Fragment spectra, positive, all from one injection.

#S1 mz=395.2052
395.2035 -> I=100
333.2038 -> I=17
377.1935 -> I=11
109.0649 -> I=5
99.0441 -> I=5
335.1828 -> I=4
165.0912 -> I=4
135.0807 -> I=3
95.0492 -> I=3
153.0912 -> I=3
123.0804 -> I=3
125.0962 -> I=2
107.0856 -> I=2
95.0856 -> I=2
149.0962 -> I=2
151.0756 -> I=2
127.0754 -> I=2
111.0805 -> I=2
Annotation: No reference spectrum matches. Tentative formulas, best first: C19H32NaO7+ (score 0.45, explains 100%). Losses from the precursor: H2O to 377.1935, C2H4O2 to 335.1828. Low-mass fragments fit 153.0912 C9H13O2+, 151.0756 C9H11O2+, 111.0805 C7H11O+, 109.0649 C7H9O+, 107.0856 C8H11+, 99.0441 C5H7O2+, 95.0856 C7H11+, 95.0492 C6H7O+. RT 6.0 min.

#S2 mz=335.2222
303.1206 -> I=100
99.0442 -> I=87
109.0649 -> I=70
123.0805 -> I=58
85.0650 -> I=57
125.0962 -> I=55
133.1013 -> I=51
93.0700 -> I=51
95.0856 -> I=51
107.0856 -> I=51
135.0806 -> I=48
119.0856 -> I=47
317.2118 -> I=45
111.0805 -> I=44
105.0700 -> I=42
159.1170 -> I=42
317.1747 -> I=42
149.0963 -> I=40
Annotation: The ion is C20H31O4+. Estimated probability 1.00. RT 6.7 min.
Fragment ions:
317.2118 C20H29O3+
159.1170 C12H15+
119.0856 C9H11+
111.0805 C7H11O+
109.0649 C7H9O+
107.0856 C8H11+
105.0700 C8H9+
99.0442 C5H7O2+
95.0856 C7H11+
93.0700 C7H9+
85.0650 C5H9O+

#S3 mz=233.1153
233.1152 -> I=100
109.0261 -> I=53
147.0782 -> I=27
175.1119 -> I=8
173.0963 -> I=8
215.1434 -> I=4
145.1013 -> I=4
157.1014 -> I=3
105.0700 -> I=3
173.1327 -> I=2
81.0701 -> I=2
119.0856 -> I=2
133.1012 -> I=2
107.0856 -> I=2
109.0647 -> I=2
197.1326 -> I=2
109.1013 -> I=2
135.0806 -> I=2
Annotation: Likely formula C12H18O3 ([M+Na]+, ion C12H18NaO3+). Estimated probability 0.84. RT 6.3 min.
Fragment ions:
233.1152 C12H18NaO3+ (precursor)
175.1119 C12H15O+
173.0963 C12H13O+
157.1014 C12H13+
147.0782 C8H12NaO+
119.0856 C9H11+
109.0261 C4H6NaO2+
105.0700 C8H9+
81.0701 C6H9+

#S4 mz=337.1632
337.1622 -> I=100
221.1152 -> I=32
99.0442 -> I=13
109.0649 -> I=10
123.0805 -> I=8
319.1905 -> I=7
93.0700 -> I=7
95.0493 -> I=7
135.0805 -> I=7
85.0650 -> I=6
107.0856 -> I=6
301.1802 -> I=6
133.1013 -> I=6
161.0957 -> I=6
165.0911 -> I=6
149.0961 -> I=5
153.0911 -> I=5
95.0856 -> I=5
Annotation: Likely formula C16H26O6 ([M+Na]+, ion C16H26NaO6+). This ion alone may not settle the call. Estimated probability 0.82. RT 6.4 min.
Fragment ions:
337.1622 C16H26NaO6+ (precursor)
221.1152 C11H18NaO3+
161.0957 C11H13O+
153.0911 C9H13O2+
109.0649 C7H9O+
107.0856 C8H11+
99.0442 C5H7O2+
95.0856 C7H11+
95.0493 C6H7O+
93.0700 C7H9+
85.0650 C5H9O+

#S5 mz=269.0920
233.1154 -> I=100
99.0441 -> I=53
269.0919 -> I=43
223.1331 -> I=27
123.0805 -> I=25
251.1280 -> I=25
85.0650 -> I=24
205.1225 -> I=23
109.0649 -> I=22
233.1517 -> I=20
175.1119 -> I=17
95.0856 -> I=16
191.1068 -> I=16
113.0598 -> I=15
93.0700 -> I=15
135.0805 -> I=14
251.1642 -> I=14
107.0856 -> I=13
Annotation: Likely formula C12H19ClO3 ([M+Na]+, ion C12H19ClNaO3+). This ion alone may not settle the call. Estimated probability 0.74. RT 6.5 min.
Fragment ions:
269.0919 C12H19ClNaO3+ (precursor)
233.1154 C12H18NaO3+
175.1119 C12H15O+
113.0598 C6H9O2+
109.0649 C7H9O+
107.0856 C8H11+
99.0441 C5H7O2+
95.0856 C7H11+
93.0700 C7H9+
85.0650 C5H9O+

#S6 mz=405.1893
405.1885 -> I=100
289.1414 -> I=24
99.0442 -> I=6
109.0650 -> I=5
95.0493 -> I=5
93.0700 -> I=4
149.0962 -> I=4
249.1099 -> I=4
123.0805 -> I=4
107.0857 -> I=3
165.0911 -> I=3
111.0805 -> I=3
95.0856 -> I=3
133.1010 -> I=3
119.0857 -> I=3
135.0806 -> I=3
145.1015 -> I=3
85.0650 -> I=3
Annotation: Likely formula C20H30O7 ([M+Na]+, ion C20H30NaO7+). This ion alone may not settle the call. Estimated probability 0.85. RT 6.9 min.
Fragment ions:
405.1885 C20H30NaO7+ (precursor)
289.1414 C15H22NaO4+
249.1099 C12H18NaO4+
119.0857 C9H11+
111.0805 C7H11O+
109.0650 C7H9O+
107.0857 C8H11+
99.0442 C5H7O2+
95.0856 C7H11+
95.0493 C6H7O+
93.0700 C7H9+
85.0650 C5H9O+

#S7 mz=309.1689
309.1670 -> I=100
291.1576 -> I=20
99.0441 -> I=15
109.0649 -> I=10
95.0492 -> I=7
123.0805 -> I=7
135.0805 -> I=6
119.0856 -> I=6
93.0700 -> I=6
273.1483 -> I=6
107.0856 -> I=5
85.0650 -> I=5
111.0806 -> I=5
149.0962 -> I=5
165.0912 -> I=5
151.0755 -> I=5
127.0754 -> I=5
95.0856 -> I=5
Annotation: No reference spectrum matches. No formula scored well. Losses from the precursor: H2O to 291.1576, 2 H2O to 273.1483. Low-mass fragments fit 151.0755 C9H11O2+, 119.0856 C9H11+, 111.0806 C7H11O+, 109.0649 C7H9O+, 107.0856 C8H11+, 99.0441 C5H7O2+, 95.0856 C7H11+, 95.0492 C6H7O+, 93.0700 C7H9+, 85.0650 C5H9O+. RT 5.7 min.

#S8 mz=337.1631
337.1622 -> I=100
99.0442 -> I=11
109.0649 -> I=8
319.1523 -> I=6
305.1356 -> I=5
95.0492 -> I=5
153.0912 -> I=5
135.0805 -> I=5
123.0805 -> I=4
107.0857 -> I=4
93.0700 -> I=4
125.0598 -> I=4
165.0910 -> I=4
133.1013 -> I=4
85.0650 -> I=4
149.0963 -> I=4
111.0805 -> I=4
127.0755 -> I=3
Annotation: Best ion formula, uncertain: C16H26NaO6+. This spectrum alone may not be enough to confirm it. Estimated probability 0.69. RT 5.3 min.
Fragment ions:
337.1622 C16H26NaO6+ (precursor)
319.1523 C16H24NaO5+
305.1356 C15H22NaO5+
153.0912 C9H13O2+
125.0598 C7H9O2+
111.0805 C7H11O+
109.0649 C7H9O+
107.0857 C8H11+
99.0442 C5H7O2+
95.0492 C6H7O+
93.0700 C7H9+
85.0650 C5H9O+

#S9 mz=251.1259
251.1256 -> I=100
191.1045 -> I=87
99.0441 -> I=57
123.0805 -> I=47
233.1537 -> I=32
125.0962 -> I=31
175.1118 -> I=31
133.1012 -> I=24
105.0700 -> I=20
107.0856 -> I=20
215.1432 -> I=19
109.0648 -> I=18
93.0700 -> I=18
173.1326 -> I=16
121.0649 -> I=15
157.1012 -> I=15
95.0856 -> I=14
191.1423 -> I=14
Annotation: Likely formula C12H20O4 ([M+Na]+, ion C12H20NaO4+). Estimated probability 0.83. RT 7.0 min.
Fragment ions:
251.1256 C12H20NaO4+ (precursor)
191.1045 C10H16NaO2+
175.1118 C12H15O+
157.1012 C12H13+
121.0649 C8H9O+
109.0648 C7H9O+
107.0856 C8H11+
105.0700 C8H9+
99.0441 C5H7O2+
95.0856 C7H11+
93.0700 C7H9+

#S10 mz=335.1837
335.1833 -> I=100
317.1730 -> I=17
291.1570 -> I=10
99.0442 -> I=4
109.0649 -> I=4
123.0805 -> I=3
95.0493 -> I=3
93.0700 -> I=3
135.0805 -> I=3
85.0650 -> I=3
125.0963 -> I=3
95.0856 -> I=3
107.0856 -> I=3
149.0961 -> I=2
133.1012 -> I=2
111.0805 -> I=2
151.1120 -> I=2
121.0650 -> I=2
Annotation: Likely formula C17H28O5 ([M+Na]+, ion C17H28NaO5+). This ion alone may not settle the call. Estimated probability 0.83. RT 5.5 min.
Fragment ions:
335.1833 C17H28NaO5+ (precursor)
317.1730 C17H26NaO4+
291.1570 C15H24NaO4+
151.1120 C10H15O+
121.0650 C8H9O+
111.0805 C7H11O+
109.0649 C7H9O+
107.0856 C8H11+
99.0442 C5H7O2+
95.0856 C7H11+
95.0493 C6H7O+
93.0700 C7H9+
85.0650 C5H9O+

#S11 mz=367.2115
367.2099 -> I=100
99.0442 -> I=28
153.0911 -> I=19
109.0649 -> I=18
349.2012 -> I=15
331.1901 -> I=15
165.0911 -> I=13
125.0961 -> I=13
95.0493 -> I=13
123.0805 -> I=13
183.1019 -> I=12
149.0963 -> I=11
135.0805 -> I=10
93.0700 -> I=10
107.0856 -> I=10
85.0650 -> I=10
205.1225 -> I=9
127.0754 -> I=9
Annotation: Best ion formula, uncertain: C18H32NaO6+. Estimated probability 0.77. RT 5.6 min.
Fragment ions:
367.2099 C18H32NaO6+ (precursor)
183.1019 C10H15O3+
153.0911 C9H13O2+
109.0649 C7H9O+
107.0856 C8H11+
99.0442 C5H7O2+
95.0493 C6H7O+
93.0700 C7H9+
85.0650 C5H9O+

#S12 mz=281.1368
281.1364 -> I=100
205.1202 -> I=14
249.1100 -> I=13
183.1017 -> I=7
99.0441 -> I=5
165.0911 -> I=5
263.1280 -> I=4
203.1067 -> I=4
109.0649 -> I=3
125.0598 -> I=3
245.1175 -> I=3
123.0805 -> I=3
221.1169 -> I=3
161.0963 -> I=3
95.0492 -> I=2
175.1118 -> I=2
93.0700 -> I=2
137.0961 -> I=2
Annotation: Likely formula C13H22O5 ([M+Na]+, ion C13H22NaO5+). Estimated probability 0.77. RT 5.8 min.
Fragment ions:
281.1364 C13H22NaO5+ (precursor)
249.1100 C12H18NaO4+
221.1169 C13H17O3+
205.1202 C11H18NaO2+
203.1067 C13H15O2+
183.1017 C10H15O3+
175.1118 C12H15O+
161.0963 C11H13O+
137.0961 C9H13O+
125.0598 C7H9O2+
109.0649 C7H9O+
99.0441 C5H7O2+
95.0492 C6H7O+
93.0700 C7H9+

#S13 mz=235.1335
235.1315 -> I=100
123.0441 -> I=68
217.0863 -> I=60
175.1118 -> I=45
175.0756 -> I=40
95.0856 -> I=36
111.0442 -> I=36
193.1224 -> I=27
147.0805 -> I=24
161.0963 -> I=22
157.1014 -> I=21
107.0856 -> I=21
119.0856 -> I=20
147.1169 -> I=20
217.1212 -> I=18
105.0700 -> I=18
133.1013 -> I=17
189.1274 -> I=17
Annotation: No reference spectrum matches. No formula scored well. Losses from the precursor: C2H2O to 193.1224, CH2O2 to 189.1274, C2H4O2 to 175.1118. Low-mass fragments fit 157.1014 C12H13+, 147.1169 C11H15+, 123.0441 C7H7O2+, 119.0856 C9H11+, 111.0442 C6H7O2+, 107.0856 C8H11+, 105.0700 C8H9+, 95.0856 C7H11+. RT 6.9 min.

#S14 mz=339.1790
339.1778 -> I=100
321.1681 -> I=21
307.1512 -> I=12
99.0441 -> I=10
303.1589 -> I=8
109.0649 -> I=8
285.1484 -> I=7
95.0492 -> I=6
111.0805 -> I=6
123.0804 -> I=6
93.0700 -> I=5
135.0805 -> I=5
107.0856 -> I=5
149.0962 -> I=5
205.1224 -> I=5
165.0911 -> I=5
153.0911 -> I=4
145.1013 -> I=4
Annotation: Best ion formula, uncertain: C16H28NaO6+. Estimated probability 0.74. RT 5.4 min.
Fragment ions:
339.1778 C16H28NaO6+ (precursor)
321.1681 C16H26NaO5+
307.1512 C15H24NaO5+
205.1224 C13H17O2+
153.0911 C9H13O2+
111.0805 C7H11O+
109.0649 C7H9O+
107.0856 C8H11+
99.0441 C5H7O2+
95.0492 C6H7O+
93.0700 C7H9+

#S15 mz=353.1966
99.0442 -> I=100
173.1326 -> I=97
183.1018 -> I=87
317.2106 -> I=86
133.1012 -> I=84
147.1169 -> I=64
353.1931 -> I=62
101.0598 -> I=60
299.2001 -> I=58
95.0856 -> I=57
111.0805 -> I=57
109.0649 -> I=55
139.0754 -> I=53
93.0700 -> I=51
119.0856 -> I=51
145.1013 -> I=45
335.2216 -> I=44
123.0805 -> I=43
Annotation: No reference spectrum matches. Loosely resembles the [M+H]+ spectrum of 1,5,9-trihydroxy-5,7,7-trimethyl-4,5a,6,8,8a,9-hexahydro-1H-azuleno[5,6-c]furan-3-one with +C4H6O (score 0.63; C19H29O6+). Tentative formulas, best first: C19H29O6+ (score 0.54, explains 85%). Top candidate: [M+H]+ of C19H28O6. Assuming C19H29O6+: main product ions: 183.1018 C10H15O3+, 173.1326 C13H17+, 147.1169 C11H15+, 139.0754 C8H11O2+, 119.0856 C9H11+, 111.0805 C7H11O+, 109.0649 C7H9O+, 101.0598 C5H9O2+, 99.0442 C5H7O2+, 95.0856 C7H11+, 93.0700 C7H9+. Losses from the precursor: C6H12O6 to 173.1326. RT 6.6 min.

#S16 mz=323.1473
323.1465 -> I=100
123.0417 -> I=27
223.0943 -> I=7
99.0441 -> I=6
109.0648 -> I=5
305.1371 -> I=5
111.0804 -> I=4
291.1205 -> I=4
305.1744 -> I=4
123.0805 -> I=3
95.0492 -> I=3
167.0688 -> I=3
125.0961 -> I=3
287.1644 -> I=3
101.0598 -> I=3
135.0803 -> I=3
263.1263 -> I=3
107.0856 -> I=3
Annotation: Likely formula C15H24O6 ([M+Na]+, ion C15H24NaO6+). Estimated probability 0.87. RT 5.2 min.
Fragment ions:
323.1465 C15H24NaO6+ (precursor)
305.1371 C15H22NaO5+
291.1205 C14H20NaO5+
263.1263 C13H20NaO4+
223.0943 C10H16NaO4+
167.0688 C7H12NaO3+
123.0417 C5H8NaO2+
111.0804 C7H11O+
109.0648 C7H9O+
107.0856 C8H11+
101.0598 C5H9O2+
99.0441 C5H7O2+
95.0492 C6H7O+

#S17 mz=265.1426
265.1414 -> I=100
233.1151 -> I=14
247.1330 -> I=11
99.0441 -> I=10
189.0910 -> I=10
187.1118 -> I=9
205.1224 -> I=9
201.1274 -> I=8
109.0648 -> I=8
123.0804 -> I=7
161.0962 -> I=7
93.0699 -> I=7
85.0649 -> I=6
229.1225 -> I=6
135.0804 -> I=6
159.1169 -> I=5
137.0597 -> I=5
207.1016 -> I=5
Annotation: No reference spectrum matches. No formula scored well. Losses from the precursor: H2O to 247.1330, CH4O to 233.1151, CH2O2 + H2O to 201.1274. Low-mass fragments fit 159.1169 C12H15+, 137.0597 C8H9O2+, 109.0648 C7H9O+, 99.0441 C5H7O2+, 93.0699 C7H9+, 85.0649 C5H9O+. RT 5.4 min.

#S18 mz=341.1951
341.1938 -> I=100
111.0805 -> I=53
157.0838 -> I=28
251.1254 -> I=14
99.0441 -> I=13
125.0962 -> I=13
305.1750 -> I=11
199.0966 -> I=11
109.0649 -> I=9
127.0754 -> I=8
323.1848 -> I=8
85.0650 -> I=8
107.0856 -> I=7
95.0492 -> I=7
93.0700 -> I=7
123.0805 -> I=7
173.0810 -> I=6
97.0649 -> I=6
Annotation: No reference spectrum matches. No formula scored well. Losses from the precursor: H2O to 323.1848. Low-mass fragments fit 173.0810 C8H13O4+, 111.0805 C7H11O+, 109.0649 C7H9O+, 107.0856 C8H11+, 99.0441 C5H7O2+, 97.0649 C6H9O+, 95.0492 C6H7O+, 93.0700 C7H9+, 85.0650 C5H9O+. RT 5.7 min.

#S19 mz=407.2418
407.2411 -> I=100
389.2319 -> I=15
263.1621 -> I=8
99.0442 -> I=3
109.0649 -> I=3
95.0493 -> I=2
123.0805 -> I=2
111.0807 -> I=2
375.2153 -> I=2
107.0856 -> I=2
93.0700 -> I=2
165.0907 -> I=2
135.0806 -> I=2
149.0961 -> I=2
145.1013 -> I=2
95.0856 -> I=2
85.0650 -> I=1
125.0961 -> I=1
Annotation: Likely formula C21H36O6 ([M+Na]+, ion C21H36NaO6+). This ion alone may not settle the call. Estimated probability 0.73. RT 7.0 min.
Fragment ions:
407.2411 C21H36NaO6+ (precursor)
375.2153 C20H32NaO5+
263.1621 C14H24NaO3+
111.0807 C7H11O+
109.0649 C7H9O+
107.0856 C8H11+
99.0442 C5H7O2+
95.0856 C7H11+
95.0493 C6H7O+
93.0700 C7H9+
85.0650 C5H9O+

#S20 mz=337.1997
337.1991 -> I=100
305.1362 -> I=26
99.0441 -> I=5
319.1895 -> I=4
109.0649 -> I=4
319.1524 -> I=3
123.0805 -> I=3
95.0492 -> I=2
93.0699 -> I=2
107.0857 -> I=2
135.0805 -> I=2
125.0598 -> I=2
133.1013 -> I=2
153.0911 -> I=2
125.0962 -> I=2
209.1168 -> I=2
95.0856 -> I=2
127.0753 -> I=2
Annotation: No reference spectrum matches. No formula scored well. Losses from the precursor: H2O to 319.1895. Low-mass fragments fit 153.0911 C9H13O2+, 125.0598 C7H9O2+, 109.0649 C7H9O+, 107.0857 C8H11+, 99.0441 C5H7O2+, 95.0856 C7H11+, 95.0492 C6H7O+, 93.0699 C7H9+. RT 5.8 min.

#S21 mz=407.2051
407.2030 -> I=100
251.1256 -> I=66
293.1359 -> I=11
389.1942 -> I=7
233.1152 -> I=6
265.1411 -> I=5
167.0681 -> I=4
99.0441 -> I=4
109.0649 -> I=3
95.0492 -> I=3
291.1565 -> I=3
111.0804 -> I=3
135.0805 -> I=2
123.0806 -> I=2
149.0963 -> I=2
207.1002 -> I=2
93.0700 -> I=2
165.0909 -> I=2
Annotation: Likely formula C20H32O7 ([M+Na]+, ion C20H32NaO7+). This scan alone may not settle the call. Estimated probability 0.86. RT 6.5 min.
Fragment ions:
407.2030 C20H32NaO7+ (precursor)
389.1942 C20H30NaO6+
293.1359 C14H22NaO5+
291.1565 C15H24NaO4+
265.1411 C13H22NaO4+
251.1256 C12H20NaO4+
233.1152 C12H18NaO3+
167.0681 C7H12NaO3+
111.0804 C7H11O+
109.0649 C7H9O+
99.0441 C5H7O2+
95.0492 C6H7O+

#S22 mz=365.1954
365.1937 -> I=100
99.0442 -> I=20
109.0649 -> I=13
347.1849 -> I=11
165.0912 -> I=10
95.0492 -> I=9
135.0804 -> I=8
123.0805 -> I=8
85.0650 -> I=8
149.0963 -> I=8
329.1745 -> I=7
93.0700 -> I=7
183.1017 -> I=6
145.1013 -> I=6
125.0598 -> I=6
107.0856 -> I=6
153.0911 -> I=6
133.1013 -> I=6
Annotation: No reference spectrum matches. Tentative formulas, best first: C20H29O6+ (score 0.88, explains 100%). Top candidate: [M+H]+ of C20H28O6. Assuming C20H29O6+: main product ions: 347.1849 C20H27O5+, 329.1745 C20H25O4+, 183.1017 C10H15O3+, 153.0911 C9H13O2+, 125.0598 C7H9O2+, 109.0649 C7H9O+, 107.0856 C8H11+, 99.0442 C5H7O2+, 95.0492 C6H7O+, 93.0700 C7H9+, 85.0650 C5H9O+. Losses from the precursor: H2O to 347.1849, 2 H2O to 329.1745. RT 6.9 min.

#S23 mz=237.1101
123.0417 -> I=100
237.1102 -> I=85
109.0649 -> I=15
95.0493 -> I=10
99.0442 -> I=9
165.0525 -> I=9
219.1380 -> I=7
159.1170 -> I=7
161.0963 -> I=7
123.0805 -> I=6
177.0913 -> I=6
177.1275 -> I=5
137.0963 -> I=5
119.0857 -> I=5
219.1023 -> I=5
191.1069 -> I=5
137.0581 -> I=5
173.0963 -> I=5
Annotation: Best ion formula, uncertain: C11H18NaO4+. Estimated probability 0.59. RT 5.9 min.
Fragment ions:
237.1102 C11H18NaO4+ (precursor)
177.0913 C11H13O2+
165.0525 C7H10NaO3+
161.0963 C11H13O+
137.0963 C9H13O+
137.0581 C6H10NaO2+
123.0417 C5H8NaO2+
119.0857 C9H11+
109.0649 C7H9O+
99.0442 C5H7O2+
95.0493 C6H7O+
Chance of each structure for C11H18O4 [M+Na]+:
diethyl 3-butenylmalonate, C=CCCC(C(=O)OCC)C(=O)OCC, p=15%
COC(=O)CC1CCC2(CCC(C)O2)O1, p=10%
something else, p=75%

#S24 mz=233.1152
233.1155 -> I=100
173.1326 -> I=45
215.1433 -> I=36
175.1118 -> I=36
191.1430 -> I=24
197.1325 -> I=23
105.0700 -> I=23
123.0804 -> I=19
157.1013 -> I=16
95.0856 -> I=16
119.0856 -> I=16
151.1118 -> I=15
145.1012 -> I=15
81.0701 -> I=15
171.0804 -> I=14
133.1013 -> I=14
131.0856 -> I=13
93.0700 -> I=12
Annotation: Likely formula C12H18O3 ([M+Na]+, ion C12H18NaO3+). Estimated probability 0.80. RT 5.8 min.
Fragment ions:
233.1155 C12H18NaO3+ (precursor)
175.1118 C12H15O+
157.1013 C12H13+
151.1118 C10H15O+
131.0856 C10H11+
119.0856 C9H11+
105.0700 C8H9+
95.0856 C7H11+
93.0700 C7H9+
81.0701 C6H9+

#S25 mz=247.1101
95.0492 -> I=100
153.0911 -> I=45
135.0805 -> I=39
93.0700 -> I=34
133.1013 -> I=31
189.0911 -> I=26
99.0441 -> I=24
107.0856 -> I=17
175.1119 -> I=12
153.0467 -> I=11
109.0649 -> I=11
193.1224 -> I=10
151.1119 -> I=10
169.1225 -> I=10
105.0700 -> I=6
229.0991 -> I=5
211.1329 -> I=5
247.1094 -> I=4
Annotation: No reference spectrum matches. Tentative formulas, best first: C12H20ClO3+ (score 0.10, explains 94%). Low-mass fragments fit 169.1225 C10H17O2+, 153.0911 C9H13O2+, 151.1119 C10H15O+, 109.0649 C7H9O+, 107.0856 C8H11+, 105.0700 C8H9+, 99.0441 C5H7O2+, 95.0492 C6H7O+, 93.0700 C7H9+. RT 6.5 min.

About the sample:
MS platform: Q Exactive
Run type: blank
Project: DOM - Patagonia Fjord
